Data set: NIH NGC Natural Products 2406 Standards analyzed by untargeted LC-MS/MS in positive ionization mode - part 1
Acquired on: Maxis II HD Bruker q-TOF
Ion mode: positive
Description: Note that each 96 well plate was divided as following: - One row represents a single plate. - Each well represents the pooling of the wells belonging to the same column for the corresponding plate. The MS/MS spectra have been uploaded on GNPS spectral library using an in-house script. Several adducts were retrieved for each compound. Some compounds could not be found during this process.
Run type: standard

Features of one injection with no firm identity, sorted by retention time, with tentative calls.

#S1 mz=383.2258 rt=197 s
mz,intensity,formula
91.0546,4,C7H7+
93.0698,4,
95.0858,5,C7H11+
105.0704,4,C8H9+
107.0488,10,C7H7O+
107.0834,5,
109.1003,4,
119.0514,6,
119.0867,5,C9H11+
131.0854,3,
133.1016,5,C10H13+
135.0416,2,
135.1171,4,C10H15+
147.1161,4,C11H15+
161.1328,4,C12H17+
163.0382,100,C9H7O3+
164.0412,5,
175.0406,2,
190.0170,3,
203.1770,14,C15H23+
204.1829,3,
365.2111,2,
ID: [M+H]+ of C24H30O4; probably C=C1CCC2C(C)(C)C(O)CCC2(C)C1COc1ccc2ccc(=O)oc2c1 or a near isomer. Likely class: Coumarins and derivatives.
Structure candidates for C24H30O4 [M+H]+, most likely first: 14% C=C1CCC2C(C)(C)C(O)CCC2(C)C1COc1ccc2ccc(=O)oc2c1 | 14% Farnesiferol B, C=C1CCC(O)C(C)(C)C1CCC(C)=CCOc1ccc2ccc(=O)oc2c1 | 7% C=C1CC(C)(C)C2CC(O)CCC2(C)C1COc1ccc2ccc(=O)oc2c1 | 4% CC1=CC2C(C)(C)CC(O)CC2(C)CC1COc1ccc2ccc(=O)oc2c1 | 4% CC1=CCC2C(CCC(O)C2(C)C)C1(C)COc1ccc2ccc(=O)oc2c1 | 57% not listed

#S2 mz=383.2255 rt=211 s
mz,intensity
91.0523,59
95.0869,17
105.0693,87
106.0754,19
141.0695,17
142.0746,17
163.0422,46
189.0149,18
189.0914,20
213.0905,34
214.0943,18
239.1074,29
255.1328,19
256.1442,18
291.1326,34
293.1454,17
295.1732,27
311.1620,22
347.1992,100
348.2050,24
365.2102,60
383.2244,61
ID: Tentative composition C24H31O4+. This scan alone may not settle the call.

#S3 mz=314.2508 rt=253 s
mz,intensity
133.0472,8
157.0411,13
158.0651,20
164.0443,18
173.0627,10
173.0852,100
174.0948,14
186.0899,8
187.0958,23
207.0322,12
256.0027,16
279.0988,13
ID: [M+H]+ of C21H31NO; a weak lead is 1-methyl-2-undecylquinolin-4-one, CCCCCCCCCCCc1cc(=O)c2ccccc2n1C or something close to it.

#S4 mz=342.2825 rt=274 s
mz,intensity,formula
131.0508,1,
132.0576,3,
144.0814,2,C10H10N+
158.0597,3,C10H8NO+
159.0683,3,
160.0724,1,
172.0767,1,
173.0843,37,
174.0888,5,
186.0919,18,C12H12NO+
187.0959,3,
200.1085,3,C13H14NO+
342.2798,100,C23H36NO+ (precursor)
ID: [M+H]+ of C23H35NO; probably Dihydroevocarpine, CCCCCCCCCCCCCc1cc(=O)c2ccccc2n1C or a near isomer.
Structure candidates for C23H35NO [M+H]+, most likely first: 39% Dihydroevocarpine, CCCCCCCCCCCCCc1cc(=O)c2ccccc2n1C | 61% not listed

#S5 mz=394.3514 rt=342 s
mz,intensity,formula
89.0529,2,
106.0624,3,
134.0961,71,C9H12N+
135.0991,5,
146.9105,2,
148.1151,2,
149.1143,4,
251.1630,2,
252.1650,4,
281.2108,3,
288.8539,2,
307.1976,3,
321.3310,3,
322.2569,9,
323.2614,8,
324.2517,2,
328.8748,2,
338.2810,3,C24H36N+ (loss of C4H8)
394.3476,100,C28H44N+ (precursor)
ID: [M+H]+ of C28H43N; best candidate, uncertain: DODPA, CC(C)(C)CC(C)(C)c1ccc(Nc2ccc(C(C)(C)CC(C)(C)C)cc2)cc1. Likely class: Benzene and substituted derivatives. This scan alone may not settle the call.
Structure candidates for C28H43N [M+H]+, most likely first: 66% DODPA, CC(C)(C)CC(C)(C)c1ccc(Nc2ccc(C(C)(C)CC(C)(C)C)cc2)cc1 | 11% CCCCCC(C)(C)c1ccc(Nc2ccc(C(C)(C)CCCCC)cc2)cc1 | 4% CCC(C)(C)C(C)(C)c1ccc(Nc2ccc(C(C)(C)C(C)(C)CC)cc2)cc1 | 19% not listed

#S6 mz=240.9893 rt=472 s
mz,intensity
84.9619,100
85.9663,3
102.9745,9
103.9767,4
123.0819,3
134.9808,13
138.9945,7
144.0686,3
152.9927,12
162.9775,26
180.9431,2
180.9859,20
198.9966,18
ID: Likely inorganic or metal-containing ion.

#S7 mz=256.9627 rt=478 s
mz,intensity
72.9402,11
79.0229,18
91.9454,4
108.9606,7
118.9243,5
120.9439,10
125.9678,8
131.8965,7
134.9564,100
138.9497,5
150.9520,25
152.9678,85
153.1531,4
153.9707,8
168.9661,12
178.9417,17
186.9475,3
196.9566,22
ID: Likely inorganic or metal-containing ion.
